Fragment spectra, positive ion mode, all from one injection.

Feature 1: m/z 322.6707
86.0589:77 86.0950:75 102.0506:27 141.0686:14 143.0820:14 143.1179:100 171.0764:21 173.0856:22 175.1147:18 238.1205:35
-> Fragments with one fitting formula: 86.0950 C5H12N+, 86.0589 C4H8NO+. Often a marker: 86.0950 (leucine or isoleucine immonium); isomers are possible. No formula scored well. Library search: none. Retention time: 35 s.

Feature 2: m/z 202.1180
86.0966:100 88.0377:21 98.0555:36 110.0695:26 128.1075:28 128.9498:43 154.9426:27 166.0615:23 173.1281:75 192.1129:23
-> Fragments with one fitting formula: 128.1075 C7H14NO+, 86.0966 C5H12N+. Often a marker: 86.0966 (leucine or isoleucine immonium); isomers are possible. No formula scored well. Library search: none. Retention time: 36 s.

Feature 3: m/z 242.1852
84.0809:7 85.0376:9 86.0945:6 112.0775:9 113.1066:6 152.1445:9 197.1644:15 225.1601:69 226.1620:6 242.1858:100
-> C12H24N3O2+; most likely C12H23N3O2 as [M+H]+. No structure assigned. This scan alone may not settle the call. (p = 0.76). Retention time: 36 s.
Fragment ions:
  84.0809 = C5H10N+
  113.1066 = C6H13N2+
  197.1644 = C11H21N2O+
  225.1601 = C12H21N2O2+
  242.1858 = C12H24N3O2+ precursor

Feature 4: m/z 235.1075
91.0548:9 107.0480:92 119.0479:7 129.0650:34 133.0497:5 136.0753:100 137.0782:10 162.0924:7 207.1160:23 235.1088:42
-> Tentatively cyclo(L-Tyr-Ala), CC1NC(=O)C(Cc2ccc(O)cc2)NC1=O or a related isomer (C12H14N2O3, [M+H]+). Likely class: Carboxylic acids and derivatives. (p = 0.66). Retention time: 38 s.
Fragment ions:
  91.0548 = C7H7+
  107.0480 = C7H7O+
  119.0479 = C8H7O+
  129.0650 = C5H9N2O2+
  136.0753 = C8H10NO+
  235.1088 = C12H15N2O3+ precursor
Possible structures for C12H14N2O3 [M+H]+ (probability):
  cyclo(L-Tyr-Ala), CC1NC(=O)C(Cc2ccc(O)cc2)NC1=O 66%
  CC(O)C1=NC(Cc2ccc(O)cc2)C(=O)N1 (in silico) 3%
  none of these 31%

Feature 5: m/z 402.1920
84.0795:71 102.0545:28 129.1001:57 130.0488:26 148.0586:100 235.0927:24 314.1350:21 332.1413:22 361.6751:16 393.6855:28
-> Fragments with one fitting formula: 102.0545 C4H8NO2+, 84.0795 C5H10N+. Often a marker: 84.0795 (lysine or pipecolate immonium); isomers are possible. No formula scored well. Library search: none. Retention time: 39 s.

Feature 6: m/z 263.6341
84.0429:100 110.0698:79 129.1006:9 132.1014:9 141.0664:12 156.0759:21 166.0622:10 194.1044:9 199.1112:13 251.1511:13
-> No formula scored well. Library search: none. Retention time: 41 s.

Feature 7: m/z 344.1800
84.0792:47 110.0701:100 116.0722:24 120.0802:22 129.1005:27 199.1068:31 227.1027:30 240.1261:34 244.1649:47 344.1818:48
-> Tentatively Pro-Glu-Val, CC(C)C(NC(=O)C(CCC(=O)O)NC(=O)C1CCCN1)C(=O)O or a related isomer (C15H25N3O6, [M+H]+). Likely class: Carboxylic acids and derivatives. This scan alone may not settle the call. (p = 0.57). Retention time: 43 s.
Fragment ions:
  110.0701 = C5H8N3+
  120.0802 = C8H10N+
  199.1068 = C9H15N2O3+
  227.1027 = C10H15N2O4+
  244.1649 = C11H22N3O3+
  344.1818 = C15H26N3O6+ precursor
Possible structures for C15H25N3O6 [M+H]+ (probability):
  Pro-Glu-Val, CC(C)C(NC(=O)C(CCC(=O)O)NC(=O)C1CCCN1)C(=O)O 57%
  none of these 43%

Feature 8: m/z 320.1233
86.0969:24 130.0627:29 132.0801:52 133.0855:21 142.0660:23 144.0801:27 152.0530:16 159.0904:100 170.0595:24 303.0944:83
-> C15H18N3O5+; most likely C15H17N3O5 as [M+H]+. No structure assigned. Likely class: Carboxylic acids and derivatives. (p = 0.75). Retention time: 43 s.
Fragment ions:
  86.0969 = C5H12N+
  132.0801 = C9H10N+
  142.0660 = C10H8N+
  144.0801 = C10H10N+
  159.0904 = C10H11N2+
  170.0595 = C11H8NO+
  303.0944 = C15H15N2O5+
Possible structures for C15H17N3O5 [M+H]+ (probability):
  Tryptophyl-Aspartate, NC(Cc1c[nH]c2ccccc12)C(=O)NC(CC(=O)O)C(=O)O 38%
  CC(NC(=O)C(N)Cc1c[nH]c2ccccc12)(C(=O)O)C(=O)O (in silico) 5%
  aspartyltryptophan, NC(CC(=O)O)C(=O)NC(Cc1c[nH]c2ccccc12)C(=O)O 4%
  none of these 53%

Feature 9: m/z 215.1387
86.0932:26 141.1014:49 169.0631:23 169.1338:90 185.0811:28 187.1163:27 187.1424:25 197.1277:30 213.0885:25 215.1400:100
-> C10H19N2O3+; most likely C10H18N2O3 as [M+H]+. No structure assigned. Retention time: 43 s.

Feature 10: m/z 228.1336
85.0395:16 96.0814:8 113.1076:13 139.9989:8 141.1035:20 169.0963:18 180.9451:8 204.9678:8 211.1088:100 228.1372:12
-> C10H18N3O3+; most likely C10H17N3O3 as [M+H]+. No structure assigned. Retention time: 44 s.

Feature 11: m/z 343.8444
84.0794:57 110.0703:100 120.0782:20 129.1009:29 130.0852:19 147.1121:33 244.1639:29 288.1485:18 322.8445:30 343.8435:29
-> Fragments with one fitting formula: 84.0794 C5H10N+. Often a marker: 84.0794 (lysine or pipecolate immonium); isomers are possible. No formula scored well. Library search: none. Retention time: 44 s.

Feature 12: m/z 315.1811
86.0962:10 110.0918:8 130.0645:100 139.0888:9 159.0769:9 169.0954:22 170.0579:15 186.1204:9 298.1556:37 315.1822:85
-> C17H23N4O2+; most likely C17H22N4O2 as [M+H]+. No structure assigned. (p = 0.83). Retention time: 44 s.
Fragment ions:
  86.0962 = C5H12N+
  130.0645 = C9H8N+
  169.0954 = C8H13N2O2+
  170.0579 = C9H6N4+•
  298.1556 = C17H20N3O2+
  315.1822 = C17H23N4O2+ precursor

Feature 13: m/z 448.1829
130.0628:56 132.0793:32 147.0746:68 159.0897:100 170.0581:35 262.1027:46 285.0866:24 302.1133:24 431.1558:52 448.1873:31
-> Tentatively NC(=O)CCC(NC(=O)C(CC(=O)O)NC(=O)C(N)Cc1c[nH]c2ccccc12)C(=O)O or a related isomer (C20H25N5O7, [M+H]+). Likely class: Polypeptides. (p = 0.68). Retention time: 45 s.
Fragment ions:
  132.0793 = C9H10N+
  262.1027 = C9H16N3O6+
  285.0866 = C15H13N2O4+
  302.1133 = C15H16N3O4+
  431.1558 = C20H23N4O7+
Possible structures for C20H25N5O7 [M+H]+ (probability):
  NC(=O)CCC(NC(=O)C(CC(=O)O)NC(=O)C(N)Cc1c[nH]c2ccccc12)C(=O)O 68%
  none of these 32%

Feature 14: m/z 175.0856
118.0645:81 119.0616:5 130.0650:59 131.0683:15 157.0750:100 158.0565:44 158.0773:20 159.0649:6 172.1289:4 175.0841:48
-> C10H11N2O+; most likely C10H10N2O as [M+H]+. No structure assigned. This scan alone may not settle the call. (p = 0.86). Retention time: 45 s.
Fragment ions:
  118.0645 = C8H8N+
  130.0650 = C9H8N+
  157.0750 = C10H9N2+
  175.0841 = C10H11N2O+ precursor
Possible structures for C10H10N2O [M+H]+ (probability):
  2-amino-1-(1H-indol-3-yl)ethanone, NCC(=O)c1c[nH]c2ccccc12 31%
  none of these 69%

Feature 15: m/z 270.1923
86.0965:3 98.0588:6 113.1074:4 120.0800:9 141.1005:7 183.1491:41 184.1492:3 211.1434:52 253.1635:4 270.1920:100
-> Tentatively cyclo(L-Leu-Arg), CC(C)CC1NC(=O)C(CCCNC(=N)N)NC1=O or a related isomer (C12H23N5O2, [M+H]+). Likely class: Carboxylic acids and derivatives. (p = 0.59). Retention time: 45 s.
Fragment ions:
  86.0965 = C5H12N+
  98.0588 = C5H8NO+
  113.1074 = C6H13N2+
  120.0800 = C8H10N+
  183.1491 = C10H19N2O+
  211.1434 = C11H19N2O2+
  253.1635 = C12H21N4O2+
  270.1920 = C12H24N5O2+ precursor
Possible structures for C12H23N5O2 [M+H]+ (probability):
  cyclo(L-Leu-Arg), CC(C)CC1NC(=O)C(CCCNC(=N)N)NC1=O 59%
  CCC(C)C1NC(=O)C(CCCNC(=N)N)NC1=O (in silico) 5%
  none of these 36%

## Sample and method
Source given for the study: Homo sapiens
MS platform: maXis
Medium: brain heart infusion broth
Method: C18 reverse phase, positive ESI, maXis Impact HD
Material: culture supernatant
Extract: SPE, 100% methanol elution
Setting: anaerobic
Strain: Oribacterium sinus F0268
Data set: HMP cultures full set
Repository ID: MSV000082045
